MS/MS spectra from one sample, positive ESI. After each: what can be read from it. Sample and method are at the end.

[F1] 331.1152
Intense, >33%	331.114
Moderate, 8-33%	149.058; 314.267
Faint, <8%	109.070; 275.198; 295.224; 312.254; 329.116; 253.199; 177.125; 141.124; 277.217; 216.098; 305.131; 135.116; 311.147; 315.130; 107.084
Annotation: Best ion formula, uncertain: C18H19O6+. This scan alone may not settle the call. It comes off at 211 s.

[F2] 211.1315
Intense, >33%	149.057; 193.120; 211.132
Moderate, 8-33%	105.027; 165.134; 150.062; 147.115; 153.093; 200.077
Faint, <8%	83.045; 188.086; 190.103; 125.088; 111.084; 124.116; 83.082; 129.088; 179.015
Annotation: Composition C12H19O3+; not identified further. This scan alone may not settle the call. Some main peaks are unassigned, so the spectrum may be mixed. It comes off at 215 s.

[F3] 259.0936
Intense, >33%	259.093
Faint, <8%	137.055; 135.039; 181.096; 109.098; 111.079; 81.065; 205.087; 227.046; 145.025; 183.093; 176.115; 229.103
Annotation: Composition C13H16NaO4+; not identified further. Another ion of the same compound would help confirm this. It comes off at 213 s.

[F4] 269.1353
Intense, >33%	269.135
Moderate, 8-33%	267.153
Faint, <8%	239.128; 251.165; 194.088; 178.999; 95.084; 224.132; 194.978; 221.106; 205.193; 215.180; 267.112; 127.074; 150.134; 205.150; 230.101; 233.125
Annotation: Best ion formula, uncertain: C14H21O5+. This scan alone may not settle the call. It comes off at 228 s.

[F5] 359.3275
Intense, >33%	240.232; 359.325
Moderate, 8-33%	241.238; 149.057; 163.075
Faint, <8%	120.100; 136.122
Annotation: [M]+ of C20H43N2O3; a weak lead is CCCCCCCCCCCC(=O)NCCC[N+](C)(C)CC(O)CO or something close to it. (p = 0.50). It comes off at 218 s.
Ranked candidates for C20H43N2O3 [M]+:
CCCCCCCCCCCC(=O)NCCC[N+](C)(C)CC(O)CO, p=50%
other, p=50%
Fragment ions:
359.325 C20H43N2O3+ (precursor)
240.232 C15H30NO+
120.100 C5H14NO2+

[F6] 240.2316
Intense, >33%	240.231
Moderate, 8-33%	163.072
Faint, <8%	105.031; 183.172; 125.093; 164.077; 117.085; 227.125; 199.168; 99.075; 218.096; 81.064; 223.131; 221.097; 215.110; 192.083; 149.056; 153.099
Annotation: Best ion formula, uncertain: C15H30NO+. May be an in-source fragment. It comes off at 221 s.

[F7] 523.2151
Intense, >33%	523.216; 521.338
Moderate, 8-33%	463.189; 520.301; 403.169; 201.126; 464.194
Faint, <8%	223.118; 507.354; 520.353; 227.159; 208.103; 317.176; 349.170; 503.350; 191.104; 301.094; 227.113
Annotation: Best ion formula, uncertain: C24H36NaO11+. This scan alone may not settle the call. It comes off at 216 s.

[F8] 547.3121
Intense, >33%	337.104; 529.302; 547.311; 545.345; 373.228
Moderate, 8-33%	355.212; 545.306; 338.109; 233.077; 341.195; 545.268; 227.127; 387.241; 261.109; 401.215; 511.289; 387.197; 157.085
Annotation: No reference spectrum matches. Formula: undetermined. Mass differences fit H2O to 529.302, 2 H2O to 511.289. It comes off at 223 s.

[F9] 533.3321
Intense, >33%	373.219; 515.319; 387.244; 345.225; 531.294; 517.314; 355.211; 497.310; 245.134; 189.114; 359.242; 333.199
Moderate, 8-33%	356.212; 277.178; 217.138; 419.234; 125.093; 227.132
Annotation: Best ion formula, uncertain: C27H49O10+. This scan alone may not settle the call. It comes off at 226 s.

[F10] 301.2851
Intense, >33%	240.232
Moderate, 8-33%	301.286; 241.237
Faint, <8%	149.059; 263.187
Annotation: Likely lauramidopropyl dimethylamine oxide, CCCCCCCCCCCC(=O)NCCC[N+](C)(C)[O-] or a close isomer (C17H36N2O2, [M+H]+). (p = 0.72). It comes off at 228 s.
Ranked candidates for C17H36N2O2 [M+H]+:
lauramidopropyl dimethylamine oxide, CCCCCCCCCCCC(=O)NCCC[N+](C)(C)[O-], p=72%
other, p=28%
Fragment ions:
301.286 C17H37N2O2+ (precursor)
240.232 C15H30NO+ loss of C2H7NO

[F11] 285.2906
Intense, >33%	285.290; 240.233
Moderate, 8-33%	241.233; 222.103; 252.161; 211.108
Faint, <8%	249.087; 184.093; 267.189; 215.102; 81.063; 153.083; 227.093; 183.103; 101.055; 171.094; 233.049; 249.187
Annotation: Ion C17H37N2O+, likely [M+H]+ of C17H36N2O; structure open. This scan alone may not settle the call. (p = 0.84). It comes off at 229 s.
Fragment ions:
285.290 C17H37N2O+ (precursor)
240.233 C15H30NO+ loss of C2H7N

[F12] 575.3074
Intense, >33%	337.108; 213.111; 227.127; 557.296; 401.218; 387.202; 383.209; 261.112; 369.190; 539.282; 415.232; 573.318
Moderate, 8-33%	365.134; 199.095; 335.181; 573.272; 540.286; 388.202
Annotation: Composition C28H47O12+; not identified further. Class: Glycerolipids. This scan alone may not settle the call. (p = 0.94). It comes off at 227 s.
Fragment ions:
557.296 C28H45O11+ loss of H2O
539.282 C28H43O10+ loss of 2 H2O
415.232 C21H35O8+
401.218 C20H33O8+
387.202 C19H31O8+
383.209 C20H31O7+
369.190 C19H29O7+
335.181 C19H27O5+
261.112 C15H17O4+
227.127 C12H19O4+
213.111 C11H17O4+
199.095 C10H15O4+

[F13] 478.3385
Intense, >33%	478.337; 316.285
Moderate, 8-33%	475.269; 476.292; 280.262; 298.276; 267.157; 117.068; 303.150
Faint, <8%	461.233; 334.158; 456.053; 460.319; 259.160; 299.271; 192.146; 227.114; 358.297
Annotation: Best ion formula, uncertain: C24H48NO8+. This scan alone may not settle the call. It comes off at 226 s.

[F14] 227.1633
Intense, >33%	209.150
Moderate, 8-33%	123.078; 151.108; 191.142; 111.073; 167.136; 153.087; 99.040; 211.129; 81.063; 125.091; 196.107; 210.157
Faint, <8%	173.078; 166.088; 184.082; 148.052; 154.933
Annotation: Composition C13H23O3+; not identified further. This scan alone may not settle the call. Some main peaks are unassigned, so the spectrum may be mixed. It comes off at 213 s.

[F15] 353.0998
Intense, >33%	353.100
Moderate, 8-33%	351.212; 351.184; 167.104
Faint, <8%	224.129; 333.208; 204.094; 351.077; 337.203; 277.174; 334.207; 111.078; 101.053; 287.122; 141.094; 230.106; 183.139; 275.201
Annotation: Composition C18H18NaO6+; not identified further. Another ion of the same compound would help confirm this. It comes off at 222 s.

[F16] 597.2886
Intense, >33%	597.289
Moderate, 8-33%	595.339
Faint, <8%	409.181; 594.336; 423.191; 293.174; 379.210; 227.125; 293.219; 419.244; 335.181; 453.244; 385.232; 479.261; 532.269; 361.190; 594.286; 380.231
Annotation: Composition C28H46NaO12+; not identified further. Another ion of the same compound would help confirm this. It comes off at 227 s.

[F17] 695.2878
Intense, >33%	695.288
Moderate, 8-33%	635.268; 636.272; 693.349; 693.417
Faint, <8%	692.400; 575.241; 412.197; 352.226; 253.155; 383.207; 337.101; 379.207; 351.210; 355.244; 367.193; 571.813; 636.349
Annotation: Best ion formula, uncertain: C32H48NaO15+. (p = 0.63). It comes off at 230 s.
Fragment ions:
695.288 C32H48NaO15+ (precursor)
383.207 C20H31O7+
367.193 C16H31O9+

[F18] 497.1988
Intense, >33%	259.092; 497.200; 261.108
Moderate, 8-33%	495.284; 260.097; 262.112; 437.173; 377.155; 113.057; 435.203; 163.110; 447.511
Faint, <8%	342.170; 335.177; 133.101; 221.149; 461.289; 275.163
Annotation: Best ion formula, uncertain: C22H34NaO11+. This scan alone may not settle the call. (p = 0.72). It comes off at 212 s.
Fragment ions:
497.200 C22H34NaO11+ (precursor)
437.173 C20H30NaO9+ loss of C2H4O2
261.108 C13H18NaO4+
259.092 C13H16NaO4+
221.149 C12H22NaO2+
133.101 C10H13+
113.057 C4H10NaO2+

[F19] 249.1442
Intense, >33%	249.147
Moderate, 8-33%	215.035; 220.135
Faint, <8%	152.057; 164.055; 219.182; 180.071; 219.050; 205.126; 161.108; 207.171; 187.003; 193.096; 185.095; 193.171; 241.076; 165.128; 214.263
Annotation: Composition C13H22NaO3+; not identified further. Another ion of the same compound would help confirm this. It comes off at 212 s.

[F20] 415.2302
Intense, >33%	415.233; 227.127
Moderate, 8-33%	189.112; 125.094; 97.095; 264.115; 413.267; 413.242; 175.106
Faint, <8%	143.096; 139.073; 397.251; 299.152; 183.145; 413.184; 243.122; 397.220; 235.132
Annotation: Best ion formula, uncertain: C21H35O8+. Another ion of the same compound would help confirm this. It comes off at 210 s.

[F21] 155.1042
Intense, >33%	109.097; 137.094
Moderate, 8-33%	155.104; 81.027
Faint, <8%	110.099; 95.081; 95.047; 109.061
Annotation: Best ion formula, uncertain: C7H16NaO2+. (p = 0.70). It comes off at 214 s.
Fragment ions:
155.104 C7H16NaO2+ (precursor)
137.094 C7H14NaO+ loss of H2O
109.061 C5H10NaO+ loss of C2H6O
95.047 C4H8NaO+ loss of C3H8O

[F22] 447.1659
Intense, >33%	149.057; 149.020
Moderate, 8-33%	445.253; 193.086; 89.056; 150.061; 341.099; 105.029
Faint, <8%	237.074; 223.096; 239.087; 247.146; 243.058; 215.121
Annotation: Best ion formula, uncertain: C23H27O9+. This scan alone may not settle the call. Some main peaks are unassigned, so the spectrum may be mixed. It comes off at 220 s.

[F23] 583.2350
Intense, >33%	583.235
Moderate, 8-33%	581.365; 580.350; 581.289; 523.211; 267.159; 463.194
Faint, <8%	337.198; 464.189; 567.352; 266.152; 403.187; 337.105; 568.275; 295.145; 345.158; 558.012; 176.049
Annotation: Best ion formula, uncertain: C26H40NaO13+. This scan alone may not settle the call. It comes off at 219 s.

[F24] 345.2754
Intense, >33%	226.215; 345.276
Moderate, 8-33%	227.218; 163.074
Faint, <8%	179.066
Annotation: [M+H]+ of C18H36N2O4; a weak lead is CCCCCCCCCCCC(=O)NCCN(CCO)CC(=O)O or something close to it. (p = 0.69). It comes off at 216 s.
Ranked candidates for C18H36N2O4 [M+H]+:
CCCCCCCCCCCC(=O)NCCN(CCO)CC(=O)O, p=69%
other, p=31%
Fragment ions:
345.276 C18H37N2O4+ (precursor)
226.215 C14H28NO+
163.074 C10H11O2+

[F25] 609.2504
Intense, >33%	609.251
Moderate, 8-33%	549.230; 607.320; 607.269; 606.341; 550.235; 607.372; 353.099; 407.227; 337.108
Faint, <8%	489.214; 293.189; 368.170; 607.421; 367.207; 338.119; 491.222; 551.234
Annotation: Best ion formula, uncertain: C28H42NaO13+. This scan alone may not settle the call. It comes off at 224 s.

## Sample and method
Species: Homo sapiens
MS platform: maXis
Clinical group: healthy
Material: skin
Data set: DrugMetabolism
Accession: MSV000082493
